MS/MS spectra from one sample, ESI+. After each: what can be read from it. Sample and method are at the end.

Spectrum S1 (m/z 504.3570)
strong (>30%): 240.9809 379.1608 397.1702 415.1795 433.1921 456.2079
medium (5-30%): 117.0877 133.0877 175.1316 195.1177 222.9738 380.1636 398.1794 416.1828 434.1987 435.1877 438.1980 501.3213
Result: Not annotated. Retention 348 s.

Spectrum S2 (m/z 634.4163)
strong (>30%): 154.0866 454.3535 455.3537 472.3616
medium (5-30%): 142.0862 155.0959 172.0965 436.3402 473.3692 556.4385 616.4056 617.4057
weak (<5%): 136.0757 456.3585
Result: Neutral losses: C6H10O5 to 472.3616. By mass alone: 172.0965 C8H14NO3+, 142.0862 C7H12NO2+. Retention 349 s.

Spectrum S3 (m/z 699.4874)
strong (>30%): 101.0596 [C5H9O2+] 605.4234 [C32H61O10+ loss of C3H10O3]
medium (5-30%): 102.0640 117.0904 [C6H13O2+] 125.0961 [C8H13O+] 159.0999 [C8H15O3+] 217.1412 218.1574 227.1254 233.1720 275.1975 287.1862 363.1932 [C24H27O3+] 393.2876 413.2611 491.3308 606.4273 697.4023
Result: Ion formula probably C35H71O13+. This scan alone may not settle the call. (p = 0.83). Retention 349 s.

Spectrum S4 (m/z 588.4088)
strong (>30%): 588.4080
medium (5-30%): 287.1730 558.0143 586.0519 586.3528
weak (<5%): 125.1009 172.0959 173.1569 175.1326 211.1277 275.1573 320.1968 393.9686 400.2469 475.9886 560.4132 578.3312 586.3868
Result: Ion formula probably C30H55N5NaO5+. Another ion of the same compound would help confirm this. Retention 349 s.

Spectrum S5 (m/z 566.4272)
strong (>30%): 199.1792 [C11H23N2O+] 227.1760 340.2575 [C18H34N3O3+] 453.3447 [C29H45N2O2+] 566.4270 [precursor]
medium (5-30%): 86.0958 [C5H12N+] 133.0853 295.2359 [C17H31N2O2+] 296.2415 341.2562 408.3142 [C18H42N5O5+] 425.3538 454.3451 538.4316 [C29H56N5O4+ loss of CO] 539.4412 563.3402
weak (<5%): 323.2238 481.3472
Result: The ion is C30H56N5O5+. (p = 0.99). Retention 350 s.

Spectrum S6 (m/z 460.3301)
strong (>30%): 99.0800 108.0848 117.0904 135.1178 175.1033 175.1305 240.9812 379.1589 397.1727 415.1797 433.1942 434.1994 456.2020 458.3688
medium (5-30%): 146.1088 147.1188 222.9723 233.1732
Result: By mass alone: 117.0904 C6H13O2+, 99.0800 C6H11O+. Retention 350 s.

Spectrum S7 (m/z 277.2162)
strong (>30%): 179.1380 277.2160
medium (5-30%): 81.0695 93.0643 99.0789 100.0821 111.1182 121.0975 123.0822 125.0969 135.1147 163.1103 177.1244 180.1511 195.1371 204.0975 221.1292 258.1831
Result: The ion is C18H29O2+. Some main peaks are unassigned, so the spectrum may be mixed. Retention 351 s.

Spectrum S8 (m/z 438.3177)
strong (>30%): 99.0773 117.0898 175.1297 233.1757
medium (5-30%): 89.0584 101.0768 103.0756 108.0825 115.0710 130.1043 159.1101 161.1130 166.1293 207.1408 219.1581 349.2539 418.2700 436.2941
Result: By mass alone: 103.0756 C5H11O2+. Retention 352 s.

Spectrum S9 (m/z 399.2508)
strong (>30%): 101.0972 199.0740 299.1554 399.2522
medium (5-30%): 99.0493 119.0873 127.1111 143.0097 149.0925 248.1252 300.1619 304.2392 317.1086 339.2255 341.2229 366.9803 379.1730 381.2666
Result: By mass alone: 127.1111 C8H15O+. Retention 354 s.

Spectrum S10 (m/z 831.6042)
strong (>30%): 117.0895 [C6H13O2+] 175.1325 [C9H19O3+] 233.1748 291.2148 [C15H31O5+]
medium (5-30%): 101.0952 [C6H13O+] 115.0734 118.0948 176.1375 234.1756 292.2203 349.2574 [C18H37O6+] 350.2591 [C25H34O+•] 407.3021 408.2988 465.3403 [C24H49O8+] 523.3899 831.6058 [precursor]
weak (<5%): 157.1208 [C9H17O2+]
Result: Tentatively CC(O)COC(C)COC(C)COC(C)COC(C)COC(C)COC(C)COC(C)COC(C)COC(C)COC(C)COC(C)COC(C)COC(C)CO (C42H86O15, [M+H]+). This scan alone may not settle the call. (p = 0.66). Retention 354 s.
Possible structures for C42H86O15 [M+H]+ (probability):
- CC(O)COC(C)COC(C)COC(C)COC(C)COC(C)COC(C)COC(C)COC(C)COC(C)COC(C)COC(C)COC(C)COC(C)CO, p=0.66
- other, p=0.34

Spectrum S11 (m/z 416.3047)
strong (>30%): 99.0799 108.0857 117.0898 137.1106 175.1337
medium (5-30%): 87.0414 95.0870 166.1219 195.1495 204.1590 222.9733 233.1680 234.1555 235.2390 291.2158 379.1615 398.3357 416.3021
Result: By mass alone: 166.1219 C10H16NO+, 99.0799 C6H11O+. Retention 354 s.

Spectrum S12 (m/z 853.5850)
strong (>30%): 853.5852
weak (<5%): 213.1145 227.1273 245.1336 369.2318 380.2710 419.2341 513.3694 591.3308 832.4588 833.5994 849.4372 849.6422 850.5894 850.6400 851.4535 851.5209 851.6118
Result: The ion is C42H86NaO15+. Another ion of the same compound would help confirm this. Retention 355 s.

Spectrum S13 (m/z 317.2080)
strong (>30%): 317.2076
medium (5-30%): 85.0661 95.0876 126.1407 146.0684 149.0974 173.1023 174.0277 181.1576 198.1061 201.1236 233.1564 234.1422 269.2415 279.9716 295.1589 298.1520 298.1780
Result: Ion formula probably C18H30NaO3+. This scan alone may not settle the call. Retention 356 s.

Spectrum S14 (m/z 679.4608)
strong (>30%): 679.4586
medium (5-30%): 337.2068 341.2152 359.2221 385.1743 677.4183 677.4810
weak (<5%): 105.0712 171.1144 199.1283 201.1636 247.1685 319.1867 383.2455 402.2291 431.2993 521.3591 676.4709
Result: Ion formula probably C33H68NaO12+. Another ion of the same compound would help confirm this. Retention 357 s.

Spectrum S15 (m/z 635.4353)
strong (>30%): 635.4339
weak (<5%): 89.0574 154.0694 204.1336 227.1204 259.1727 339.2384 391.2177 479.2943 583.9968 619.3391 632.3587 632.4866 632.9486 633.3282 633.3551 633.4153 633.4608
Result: Ion formula probably C31H64NaO11+. Another ion of the same compound would help confirm this. Retention 357 s.

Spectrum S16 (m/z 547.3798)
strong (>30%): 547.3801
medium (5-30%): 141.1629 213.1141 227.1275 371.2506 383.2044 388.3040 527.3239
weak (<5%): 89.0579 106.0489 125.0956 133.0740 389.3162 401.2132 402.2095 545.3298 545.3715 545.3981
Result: By mass alone: 141.1629 C10H21+, 125.0956 C8H13O+, 106.0489 C3H8NO3+. Retention 358 s.

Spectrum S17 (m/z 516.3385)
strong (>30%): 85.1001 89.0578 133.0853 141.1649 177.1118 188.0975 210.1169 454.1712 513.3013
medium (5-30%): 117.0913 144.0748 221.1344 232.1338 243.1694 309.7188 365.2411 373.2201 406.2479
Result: By mass alone: 133.0853 C6H13O3+, 85.1001 C6H13+. Often a marker: 133.0853 (polyethylene glycol unit); isomers are possible. Retention 358 s.

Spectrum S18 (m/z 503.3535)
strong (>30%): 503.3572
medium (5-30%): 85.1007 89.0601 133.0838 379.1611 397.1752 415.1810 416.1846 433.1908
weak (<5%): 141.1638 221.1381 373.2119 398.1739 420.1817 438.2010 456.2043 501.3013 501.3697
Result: By mass alone: 85.1007 C6H13+. Retention 358 s.

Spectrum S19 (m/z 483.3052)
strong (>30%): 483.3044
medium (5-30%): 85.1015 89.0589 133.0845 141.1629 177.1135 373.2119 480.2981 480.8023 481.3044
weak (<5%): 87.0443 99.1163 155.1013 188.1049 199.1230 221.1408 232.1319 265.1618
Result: By mass alone: 141.1629 C10H21+, 99.1163 C7H15+, 89.0589 C4H9O2+, 87.0443 C4H7O2+, 85.1015 C6H13+. Often a marker: 89.0589 (polyethylene glycol unit); isomers are possible. Retention 359 s.

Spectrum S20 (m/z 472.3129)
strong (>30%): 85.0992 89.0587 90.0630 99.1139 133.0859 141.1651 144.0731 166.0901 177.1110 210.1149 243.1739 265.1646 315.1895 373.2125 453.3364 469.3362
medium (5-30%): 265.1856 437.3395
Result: By mass alone: 133.0859 C6H13O3+, 89.0587 C4H9O2+. Often a marker: 133.0859 (polyethylene glycol unit), 89.0587 (polyethylene glycol unit); isomers are possible. Retention 359 s.

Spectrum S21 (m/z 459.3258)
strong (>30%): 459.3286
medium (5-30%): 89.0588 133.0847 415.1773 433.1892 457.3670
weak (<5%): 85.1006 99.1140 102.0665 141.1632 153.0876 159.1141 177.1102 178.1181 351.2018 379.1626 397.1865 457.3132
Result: By mass alone: 141.1632 C10H21+, 89.0588 C4H9O2+, 85.1006 C6H13+. Often a marker: 89.0588 (polyethylene glycol unit); isomers are possible. Retention 359 s.

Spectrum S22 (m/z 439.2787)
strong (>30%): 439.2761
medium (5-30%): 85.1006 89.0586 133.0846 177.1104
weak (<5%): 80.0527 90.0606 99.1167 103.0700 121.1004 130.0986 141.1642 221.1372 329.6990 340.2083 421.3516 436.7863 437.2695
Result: By mass alone: 121.1004 C9H13+, 99.1167 C7H15+, 89.0586 C4H9O2+, 85.1006 C6H13+. Often a marker: 89.0586 (polyethylene glycol unit); isomers are possible. Retention 360 s.

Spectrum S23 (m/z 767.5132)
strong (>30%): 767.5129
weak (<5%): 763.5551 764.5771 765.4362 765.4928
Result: Ion formula probably C37H76NaO14+. Another ion of the same compound would help confirm this. Retention 360 s.

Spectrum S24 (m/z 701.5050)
strong (>30%): 85.1008 [C6H13+] 89.0592 [C4H9O2+] 133.0843 [C6H13O3+] 177.1112 [C8H17O4+] 503.3062 543.3385 701.5004 [precursor]
medium (5-30%): 141.1639 [C10H21+] 175.0949 [C8H15O4+] 199.2030 219.1195 221.1410 265.1631 [C12H25O6+] 309.1920 353.2155 [C16H33O8+] 485.2946 [C22H45O11+] 504.3073 544.3379
Result: Ion formula probably C35H73O13+. Another ion of the same compound would help confirm this. (p = 0.71). Retention 361 s.

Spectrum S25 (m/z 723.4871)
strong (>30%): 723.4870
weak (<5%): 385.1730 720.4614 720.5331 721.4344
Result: Ion formula probably C35H72NaO13+. Another ion of the same compound would help confirm this. Retention 361 s.
